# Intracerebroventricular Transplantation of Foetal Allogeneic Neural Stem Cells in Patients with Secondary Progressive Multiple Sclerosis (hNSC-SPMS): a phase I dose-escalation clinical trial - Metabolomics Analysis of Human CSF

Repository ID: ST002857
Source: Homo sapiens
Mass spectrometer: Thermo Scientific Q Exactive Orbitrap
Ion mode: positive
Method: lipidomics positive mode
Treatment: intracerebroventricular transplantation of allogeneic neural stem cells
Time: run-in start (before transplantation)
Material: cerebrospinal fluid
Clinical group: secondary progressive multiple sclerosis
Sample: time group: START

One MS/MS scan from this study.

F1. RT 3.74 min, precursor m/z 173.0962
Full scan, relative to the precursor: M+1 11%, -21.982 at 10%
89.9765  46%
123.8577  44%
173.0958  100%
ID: Best ion formula, uncertain: C12H13O+. A better scan would help confirm this.
